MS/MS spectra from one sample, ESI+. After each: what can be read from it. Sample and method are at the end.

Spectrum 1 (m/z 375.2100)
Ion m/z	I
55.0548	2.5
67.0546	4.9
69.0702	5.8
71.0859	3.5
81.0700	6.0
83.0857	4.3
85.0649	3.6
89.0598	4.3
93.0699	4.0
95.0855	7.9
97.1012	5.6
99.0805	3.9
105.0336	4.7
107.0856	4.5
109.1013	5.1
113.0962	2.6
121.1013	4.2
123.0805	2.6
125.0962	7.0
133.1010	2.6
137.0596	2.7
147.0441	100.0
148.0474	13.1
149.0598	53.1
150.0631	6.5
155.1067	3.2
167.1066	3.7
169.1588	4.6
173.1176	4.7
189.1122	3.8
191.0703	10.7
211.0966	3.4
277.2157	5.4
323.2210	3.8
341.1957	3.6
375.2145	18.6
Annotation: Fragments with one fitting formula: 109.1013 C8H13+, 97.1012 C7H13+, 95.0855 C7H11+, 81.0700 C6H9+, 69.0702 C5H9+. Retention time: 3.6 min.

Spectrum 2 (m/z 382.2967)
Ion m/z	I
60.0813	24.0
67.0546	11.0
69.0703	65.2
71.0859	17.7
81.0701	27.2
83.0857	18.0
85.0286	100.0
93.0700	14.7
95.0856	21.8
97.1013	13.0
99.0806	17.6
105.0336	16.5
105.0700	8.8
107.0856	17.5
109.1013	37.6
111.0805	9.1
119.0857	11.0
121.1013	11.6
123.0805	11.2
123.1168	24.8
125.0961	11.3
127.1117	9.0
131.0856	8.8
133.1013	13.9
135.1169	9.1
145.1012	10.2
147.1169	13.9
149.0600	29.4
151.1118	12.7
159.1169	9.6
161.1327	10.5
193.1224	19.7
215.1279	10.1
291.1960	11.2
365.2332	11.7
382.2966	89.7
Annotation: Tentative composition C22H40NO4+. Retention time: 3.5 min.
Peak assignments: 60.0813: C3H10N+ | 67.0546: C5H7+ | 69.0703: C5H9+ | 71.0859: C5H11+ | 81.0701: C6H9+ | 83.0857: C6H11+ | 85.0286: C4H5O2+ | 93.0700: C7H9+ | 95.0856: C7H11+ | 97.1013: C7H13+ | 99.0806: C6H11O+ | 105.0336: C7H5O+ | 105.0700: C8H9+ | 107.0856: C8H11+ | 109.1013: C8H13+ | 111.0805: C7H11O+ | 119.0857: C9H11+ | 121.1013: C9H13+ | 123.0805: C8H11O+ | 123.1168: C9H15+ | 125.0961: C8H13O+ | 127.1117: C8H15O+ | 131.0856: C10H11+ | 133.1013: C10H13+ | 135.1169: C10H15+ | 145.1012: C11H13+ | 147.1169: C11H15+ | 149.0600: C9H9O2+ | 151.1118: C10H15O+ | 159.1169: C12H15+ | 161.1327: C12H17+ | 193.1224: C12H17O2+ | 215.1279: C11H19O4+ | 382.2966: C22H40NO4+ precursor

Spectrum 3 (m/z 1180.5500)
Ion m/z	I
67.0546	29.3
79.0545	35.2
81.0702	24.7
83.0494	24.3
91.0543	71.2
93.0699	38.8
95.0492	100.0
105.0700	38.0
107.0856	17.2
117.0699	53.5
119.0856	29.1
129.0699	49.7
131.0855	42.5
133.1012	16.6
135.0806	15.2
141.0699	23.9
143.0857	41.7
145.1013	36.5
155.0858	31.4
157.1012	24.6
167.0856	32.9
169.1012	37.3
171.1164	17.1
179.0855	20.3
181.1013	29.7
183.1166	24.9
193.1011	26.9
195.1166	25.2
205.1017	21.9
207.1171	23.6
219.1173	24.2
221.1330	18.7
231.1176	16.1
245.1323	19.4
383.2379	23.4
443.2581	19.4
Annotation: Fragments with one fitting formula: 171.1164 C13H15+, 169.1012 C13H13+, 157.1012 C12H13+, 155.0858 C12H11+, 145.1013 C11H13+, 143.0857 C11H11+, 141.0699 C11H9+, 133.1012 C10H13+, 131.0855 C10H11+, 129.0699 C10H9+, 119.0856 C9H11+, 117.0699 C9H9+, 107.0856 C8H11+, 105.0700 C8H9+, 93.0699 C7H9+, 91.0543 C7H7+, 81.0702 C6H9+, 79.0545 C6H7+, 67.0546 C5H7+. Retention time: 3.9 min.

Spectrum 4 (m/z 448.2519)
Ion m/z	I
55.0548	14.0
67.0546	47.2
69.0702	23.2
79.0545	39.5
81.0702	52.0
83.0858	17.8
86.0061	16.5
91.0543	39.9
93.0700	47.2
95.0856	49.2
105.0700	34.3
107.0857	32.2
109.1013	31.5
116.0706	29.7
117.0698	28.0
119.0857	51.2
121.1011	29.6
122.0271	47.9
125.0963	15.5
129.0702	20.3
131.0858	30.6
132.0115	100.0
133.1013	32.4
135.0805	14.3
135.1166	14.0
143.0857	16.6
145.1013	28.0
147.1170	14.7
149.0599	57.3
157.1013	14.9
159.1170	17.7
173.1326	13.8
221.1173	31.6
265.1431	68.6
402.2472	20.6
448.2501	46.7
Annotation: Tentative composition C21H38NO9+. This spectrum alone may not be enough to confirm it. Retention time: 3.7 min.
Peak assignments: 55.0548: C4H7+ | 67.0546: C5H7+ | 69.0702: C5H9+ | 79.0545: C6H7+ | 81.0702: C6H9+ | 83.0858: C6H11+ | 91.0543: C7H7+ | 93.0700: C7H9+ | 95.0856: C7H11+ | 105.0700: C8H9+ | 107.0857: C8H11+ | 109.1013: C8H13+ | 117.0698: C9H9+ | 119.0857: C9H11+ | 121.1011: C9H13+ | 125.0963: C8H13O+ | 129.0702: C10H9+ | 131.0858: C10H11+ | 133.1013: C10H13+ | 135.0805: C9H11O+ | 135.1166: C10H15+ | 143.0857: C11H11+ | 145.1013: C11H13+ | 147.1170: C11H15+ | 149.0599: C9H9O2+ | 157.1013: C12H13+ | 159.1170: C12H15+ | 173.1326: C13H17+ | 221.1173: C13H17O3+ | 402.2472: C20H36NO7+ | 448.2501: C21H38NO9+ precursor

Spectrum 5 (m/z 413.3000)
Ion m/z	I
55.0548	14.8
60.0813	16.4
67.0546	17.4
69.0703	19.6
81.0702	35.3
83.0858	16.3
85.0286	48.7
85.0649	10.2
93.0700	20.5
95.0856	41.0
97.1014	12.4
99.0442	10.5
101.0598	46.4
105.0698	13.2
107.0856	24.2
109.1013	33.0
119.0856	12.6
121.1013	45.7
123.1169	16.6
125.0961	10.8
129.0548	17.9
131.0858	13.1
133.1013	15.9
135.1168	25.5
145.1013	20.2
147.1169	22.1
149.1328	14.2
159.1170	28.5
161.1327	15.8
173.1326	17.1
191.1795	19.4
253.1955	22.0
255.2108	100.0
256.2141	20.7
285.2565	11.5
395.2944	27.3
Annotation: Fragments with one fitting formula: 173.1326 C13H17+, 161.1327 C12H17+, 159.1170 C12H15+, 149.1328 C11H17+, 147.1169 C11H15+, 145.1013 C11H13+, 135.1168 C10H15+, 133.1013 C10H13+, 131.0858 C10H11+, 123.1169 C9H15+, 121.1013 C9H13+, 119.0856 C9H11+, 109.1013 C8H13+, 107.0856 C8H11+, 105.0698 C8H9+, 97.1014 C7H13+, 95.0856 C7H11+, 93.0700 C7H9+, 85.0286 C4H5O2+, 83.0858 C6H11+, 81.0702 C6H9+, 69.0703 C5H9+, 67.0546 C5H7+, 60.0813 C3H10N+, 55.0548 C4H7+. Formula candidates: C22H41N2O5+, score 0.25. Retention time: 3.6 min.

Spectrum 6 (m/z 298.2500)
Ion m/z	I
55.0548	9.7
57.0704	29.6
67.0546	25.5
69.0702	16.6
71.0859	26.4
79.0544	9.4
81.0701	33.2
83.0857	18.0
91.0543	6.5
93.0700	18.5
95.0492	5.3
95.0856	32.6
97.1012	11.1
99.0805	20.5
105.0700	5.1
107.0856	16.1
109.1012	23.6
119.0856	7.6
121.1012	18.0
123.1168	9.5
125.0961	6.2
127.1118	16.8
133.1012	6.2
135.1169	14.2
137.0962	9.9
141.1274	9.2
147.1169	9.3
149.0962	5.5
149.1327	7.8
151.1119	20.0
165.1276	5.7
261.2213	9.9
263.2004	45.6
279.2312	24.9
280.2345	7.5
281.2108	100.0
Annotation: Fragments with one fitting formula: 149.1327 C11H17+, 147.1169 C11H15+, 135.1169 C10H15+, 133.1012 C10H13+, 123.1168 C9H15+, 121.1012 C9H13+, 119.0856 C9H11+, 109.1012 C8H13+, 107.0856 C8H11+, 105.0700 C8H9+, 97.1012 C7H13+, 95.0856 C7H11+, 93.0700 C7H9+, 91.0543 C7H7+, 83.0857 C6H11+, 81.0701 C6H9+, 79.0544 C6H7+, 71.0859 C5H11+, 69.0702 C5H9+, 67.0546 C5H7+, 57.0704 C4H9+, 55.0548 C4H7+. Formula candidates: C16H32N3O2+, score 0.11. Retention time: 3.8 min.

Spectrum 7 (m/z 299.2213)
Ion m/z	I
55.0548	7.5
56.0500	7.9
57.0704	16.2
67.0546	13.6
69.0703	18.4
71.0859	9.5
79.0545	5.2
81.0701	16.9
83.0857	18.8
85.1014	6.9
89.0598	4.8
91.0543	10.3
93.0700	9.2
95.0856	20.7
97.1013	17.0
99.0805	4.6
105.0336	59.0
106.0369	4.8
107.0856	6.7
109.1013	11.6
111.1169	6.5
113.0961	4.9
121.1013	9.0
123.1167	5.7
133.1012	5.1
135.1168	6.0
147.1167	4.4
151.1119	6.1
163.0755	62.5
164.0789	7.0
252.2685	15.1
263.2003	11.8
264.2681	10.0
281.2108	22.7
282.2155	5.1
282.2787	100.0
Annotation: Ion C17H31O4+, likely [M+H]+ of C17H30O4; structure open. Retention time: 3.8 min.
Peak assignments: 55.0548: C4H7+ | 57.0704: C4H9+ | 67.0546: C5H7+ | 69.0703: C5H9+ | 71.0859: C5H11+ | 79.0545: C6H7+ | 81.0701: C6H9+ | 83.0857: C6H11+ | 85.1014: C6H13+ | 91.0543: C7H7+ | 93.0700: C7H9+ | 95.0856: C7H11+ | 97.1013: C7H13+ | 99.0805: C6H11O+ | 105.0336: C7H5O+ | 107.0856: C8H11+ | 109.1013: C8H13+ | 111.1169: C8H15+ | 113.0961: C7H13O+ | 121.1013: C9H13+ | 123.1167: C9H15+ | 133.1012: C10H13+ | 135.1168: C10H15+ | 147.1167: C11H15+ | 151.1119: C10H15O+ | 163.0755: C10H11O2+ | 263.2003: C17H27O2+ | 281.2108: C17H29O3+

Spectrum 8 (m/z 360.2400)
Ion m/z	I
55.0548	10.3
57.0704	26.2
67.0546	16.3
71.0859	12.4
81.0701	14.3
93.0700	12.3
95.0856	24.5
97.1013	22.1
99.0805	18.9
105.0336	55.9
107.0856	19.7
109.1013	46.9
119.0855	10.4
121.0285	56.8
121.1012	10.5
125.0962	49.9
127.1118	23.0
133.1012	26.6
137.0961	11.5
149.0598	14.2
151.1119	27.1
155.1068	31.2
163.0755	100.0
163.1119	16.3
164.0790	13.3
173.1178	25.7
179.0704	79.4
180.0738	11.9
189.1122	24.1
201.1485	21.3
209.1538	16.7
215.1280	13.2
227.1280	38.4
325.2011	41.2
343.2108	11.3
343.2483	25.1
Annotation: Tentative composition C18H34NO6+. Retention time: 3.8 min.
Peak assignments: 55.0548: C4H7+ | 57.0704: C4H9+ | 67.0546: C5H7+ | 71.0859: C5H11+ | 81.0701: C6H9+ | 93.0700: C7H9+ | 95.0856: C7H11+ | 97.1013: C7H13+ | 99.0805: C6H11O+ | 105.0336: C7H5O+ | 107.0856: C8H11+ | 109.1013: C8H13+ | 119.0855: C9H11+ | 121.0285: C7H5O2+ | 121.1012: C9H13+ | 125.0962: C8H13O+ | 127.1118: C8H15O+ | 133.1012: C10H13+ | 137.0961: C9H13O+ | 149.0598: C9H9O2+ | 151.1119: C10H15O+ | 155.1068: C9H15O2+ | 163.0755: C10H11O2+ | 163.1119: C11H15O+ | 173.1178: C9H17O3+ | 179.0704: C10H11O3+ | 189.1122: C9H17O4+ | 201.1485: C11H21O3+ | 209.1538: C13H21O2+ | 215.1280: C11H19O4+ | 227.1280: C12H19O4+ | 325.2011: C18H29O5+ | 343.2108: C18H31O6+

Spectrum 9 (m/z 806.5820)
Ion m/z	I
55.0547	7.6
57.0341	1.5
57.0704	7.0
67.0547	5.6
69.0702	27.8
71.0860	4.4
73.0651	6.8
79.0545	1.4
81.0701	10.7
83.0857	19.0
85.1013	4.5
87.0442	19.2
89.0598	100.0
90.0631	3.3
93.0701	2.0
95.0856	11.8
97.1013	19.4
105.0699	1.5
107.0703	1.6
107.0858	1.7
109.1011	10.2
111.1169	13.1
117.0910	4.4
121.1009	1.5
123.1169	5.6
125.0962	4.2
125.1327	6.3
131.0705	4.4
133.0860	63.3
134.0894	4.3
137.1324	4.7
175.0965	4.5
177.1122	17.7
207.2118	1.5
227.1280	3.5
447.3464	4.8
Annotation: [M+NH4]+ of C39H80O15; a weak lead is CCCCCCCCCCCOCCOCCOCCOCCOCCOCCOCCOCCOCCOCCOCCOCCOCCOCCO or something close to it. Retention time: 3.6 min.
Peak assignments: 55.0547: C4H7+ | 57.0704: C4H9+ | 67.0547: C5H7+ | 69.0702: C5H9+ | 71.0860: C5H11+ | 73.0651: C4H9O+ | 81.0701: C6H9+ | 83.0857: C6H11+ | 85.1013: C6H13+ | 87.0442: C4H7O2+ | 89.0598: C4H9O2+ | 95.0856: C7H11+ | 97.1013: C7H13+ | 109.1011: C8H13+ | 111.1169: C8H15+ | 117.0910: C6H13O2+ | 123.1169: C9H15+ | 125.0962: C8H13O+ | 125.1327: C9H17+ | 131.0705: C6H11O3+ | 133.0860: C6H13O3+ | 137.1324: C10H17+ | 175.0965: C8H15O4+ | 177.1122: C8H17O4+

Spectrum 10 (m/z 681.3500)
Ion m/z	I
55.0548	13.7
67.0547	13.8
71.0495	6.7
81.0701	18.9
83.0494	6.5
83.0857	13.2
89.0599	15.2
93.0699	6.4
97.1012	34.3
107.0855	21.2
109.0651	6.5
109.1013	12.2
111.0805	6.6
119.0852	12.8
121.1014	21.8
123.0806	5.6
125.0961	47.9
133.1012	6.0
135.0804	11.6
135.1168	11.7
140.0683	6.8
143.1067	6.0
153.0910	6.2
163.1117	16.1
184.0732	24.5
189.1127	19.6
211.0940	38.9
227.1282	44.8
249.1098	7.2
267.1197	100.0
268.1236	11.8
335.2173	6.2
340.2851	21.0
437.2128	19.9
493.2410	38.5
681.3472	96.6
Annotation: Fragments with one fitting formula: 135.1168 C10H15+, 133.1012 C10H13+, 121.1014 C9H13+, 119.0852 C9H11+, 109.1013 C8H13+, 107.0855 C8H11+, 97.1012 C7H13+, 93.0699 C7H9+, 89.0599 C4H9O2+, 83.0857 C6H11+, 81.0701 C6H9+, 71.0495 C4H7O+, 67.0547 C5H7+, 55.0548 C4H7+. Retention time: 3.6 min.

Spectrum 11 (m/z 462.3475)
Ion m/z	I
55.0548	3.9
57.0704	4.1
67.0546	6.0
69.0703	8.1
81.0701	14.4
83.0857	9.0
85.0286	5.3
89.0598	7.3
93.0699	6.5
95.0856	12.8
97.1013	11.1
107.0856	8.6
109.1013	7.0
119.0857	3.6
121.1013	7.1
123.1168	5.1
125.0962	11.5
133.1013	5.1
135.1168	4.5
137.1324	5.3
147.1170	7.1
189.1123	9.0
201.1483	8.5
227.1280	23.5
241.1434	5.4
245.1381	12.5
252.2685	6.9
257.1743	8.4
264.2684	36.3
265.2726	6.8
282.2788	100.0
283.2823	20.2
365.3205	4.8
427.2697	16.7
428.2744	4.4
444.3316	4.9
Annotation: Fragments with one fitting formula: 147.1170 C11H15+, 137.1324 C10H17+, 133.1013 C10H13+, 123.1168 C9H15+, 121.1013 C9H13+, 109.1013 C8H13+, 107.0856 C8H11+, 97.1013 C7H13+, 95.0856 C7H11+, 93.0699 C7H9+, 89.0598 C4H9O2+, 85.0286 C4H5O2+, 83.0857 C6H11+, 81.0701 C6H9+, 69.0703 C5H9+, 67.0546 C5H7+. Retention time: 3.5 min.

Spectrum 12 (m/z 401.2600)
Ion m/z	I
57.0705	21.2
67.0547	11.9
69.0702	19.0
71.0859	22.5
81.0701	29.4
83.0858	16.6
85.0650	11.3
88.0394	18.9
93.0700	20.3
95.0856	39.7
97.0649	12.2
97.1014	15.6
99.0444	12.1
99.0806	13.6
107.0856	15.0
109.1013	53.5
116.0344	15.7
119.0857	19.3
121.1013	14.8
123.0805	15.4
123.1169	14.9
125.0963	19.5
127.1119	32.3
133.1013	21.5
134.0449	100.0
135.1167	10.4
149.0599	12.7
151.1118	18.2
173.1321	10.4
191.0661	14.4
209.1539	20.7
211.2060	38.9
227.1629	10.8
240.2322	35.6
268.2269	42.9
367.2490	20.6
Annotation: Fragments with one fitting formula: 173.1321 C13H17+, 135.1167 C10H15+, 133.1013 C10H13+, 123.1169 C9H15+, 121.1013 C9H13+, 119.0857 C9H11+, 116.0344 C4H6NO3+, 109.1013 C8H13+, 107.0856 C8H11+, 97.1014 C7H13+, 95.0856 C7H11+, 93.0700 C7H9+, 88.0394 C3H6NO2+, 83.0858 C6H11+, 81.0701 C6H9+, 71.0859 C5H11+, 69.0702 C5H9+, 67.0547 C5H7+, 57.0705 C4H9+. Retention time: 4.0 min.

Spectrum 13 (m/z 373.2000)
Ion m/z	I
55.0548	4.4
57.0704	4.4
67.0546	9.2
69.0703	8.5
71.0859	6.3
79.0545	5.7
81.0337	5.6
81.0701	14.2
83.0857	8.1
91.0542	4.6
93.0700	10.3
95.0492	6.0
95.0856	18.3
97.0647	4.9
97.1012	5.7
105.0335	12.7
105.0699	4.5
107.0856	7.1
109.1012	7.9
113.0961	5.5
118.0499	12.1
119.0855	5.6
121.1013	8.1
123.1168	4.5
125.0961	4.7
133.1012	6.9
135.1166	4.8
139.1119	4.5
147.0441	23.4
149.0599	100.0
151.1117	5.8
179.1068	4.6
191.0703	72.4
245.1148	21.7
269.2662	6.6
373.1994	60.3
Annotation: Tentative composition C20H30NaO5+. Another ion of the same compound would help confirm this. Retention time: 3.6 min.
Peak assignments: 55.0548: C4H7+ | 57.0704: C4H9+ | 67.0546: C5H7+ | 69.0703: C5H9+ | 71.0859: C5H11+ | 79.0545: C6H7+ | 81.0337: C5H5O+ | 81.0701: C6H9+ | 83.0857: C6H11+ | 91.0542: C7H7+ | 93.0700: C7H9+ | 95.0492: C6H7O+ | 95.0856: C7H11+ | 97.0647: C6H9O+ | 97.1012: C7H13+ | 105.0335: C7H5O+ | 105.0699: C8H9+ | 107.0856: C8H11+ | 109.1012: C8H13+ | 113.0961: C7H13O+ | 119.0855: C9H11+ | 121.1013: C9H13+ | 123.1168: C9H15+ | 125.0961: C8H13O+ | 133.1012: C10H13+ | 135.1166: C10H15+ | 139.1119: C9H15O+ | 147.0441: C9H7O2+ | 149.0599: C9H9O2+ | 151.1117: C10H15O+ | 179.1068: C11H15O2+ | 191.0703: C11H11O3+ | 245.1148: C13H18NaO3+ | 373.1994: C20H30NaO5+ precursor

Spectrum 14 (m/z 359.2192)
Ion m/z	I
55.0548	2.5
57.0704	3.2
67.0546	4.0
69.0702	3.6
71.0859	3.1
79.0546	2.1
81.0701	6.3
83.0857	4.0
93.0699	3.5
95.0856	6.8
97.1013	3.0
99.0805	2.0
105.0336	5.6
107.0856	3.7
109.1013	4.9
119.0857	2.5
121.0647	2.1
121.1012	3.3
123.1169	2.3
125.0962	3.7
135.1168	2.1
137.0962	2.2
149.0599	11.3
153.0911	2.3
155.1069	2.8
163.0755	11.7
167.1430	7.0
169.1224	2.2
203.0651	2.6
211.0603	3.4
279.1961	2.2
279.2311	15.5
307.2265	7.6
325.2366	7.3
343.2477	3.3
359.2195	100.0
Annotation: Tentative composition C20H32NaO4+. Retention time: 4.0 min.
Peak assignments: 55.0548: C4H7+ | 57.0704: C4H9+ | 67.0546: C5H7+ | 69.0702: C5H9+ | 71.0859: C5H11+ | 79.0546: C6H7+ | 81.0701: C6H9+ | 83.0857: C6H11+ | 93.0699: C7H9+ | 95.0856: C7H11+ | 97.1013: C7H13+ | 99.0805: C6H11O+ | 105.0336: C7H5O+ | 107.0856: C8H11+ | 109.1013: C8H13+ | 119.0857: C9H11+ | 121.0647: C8H9O+ | 121.1012: C9H13+ | 123.1169: C9H15+ | 125.0962: C8H13O+ | 135.1168: C10H15+ | 137.0962: C9H13O+ | 149.0599: C9H9O2+ | 153.0911: C9H13O2+ | 155.1069: C9H15O2+ | 163.0755: C10H11O2+ | 167.1430: C11H19O+ | 169.1224: C10H17O2+ | 279.1961: C17H27O3+ | 359.2195: C20H32NaO4+ precursor

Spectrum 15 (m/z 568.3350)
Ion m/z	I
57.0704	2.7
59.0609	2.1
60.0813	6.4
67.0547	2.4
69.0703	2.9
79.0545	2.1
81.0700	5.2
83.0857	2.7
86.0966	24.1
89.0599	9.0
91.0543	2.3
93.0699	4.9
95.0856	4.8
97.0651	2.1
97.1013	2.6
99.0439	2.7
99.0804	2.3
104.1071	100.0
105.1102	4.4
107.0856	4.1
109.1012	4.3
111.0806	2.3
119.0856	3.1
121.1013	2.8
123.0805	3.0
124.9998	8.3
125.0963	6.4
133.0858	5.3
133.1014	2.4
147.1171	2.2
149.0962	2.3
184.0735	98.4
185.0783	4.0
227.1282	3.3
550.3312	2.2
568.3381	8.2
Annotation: Tentatively the lipid LPC 22:6 (C30H50NO7P, [M+H]+). Retention time: 4.0 min.
Peak assignments: 60.0813: C3H10N+ | 81.0700: C6H9+ | 86.0966: C5H12N+ | 93.0699: C7H9+ | 95.0856: C7H11+ | 104.1071: C5H14NO+ | 107.0856: C8H11+ | 109.1012: C8H13+ | 124.9998: C2H6O4P+ | 125.0963: C8H13O+ | 184.0735: C5H15NO4P+ | 568.3381: C30H51NO7P+ precursor

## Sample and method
Organism or sample type: Homo sapiens
MS platform: Q Exactive
This injection: time: day 3; material: feces; method: C18 reverse phase, positive ESI, Q Exactive; extract: ethanol-water (9:1)
MassIVE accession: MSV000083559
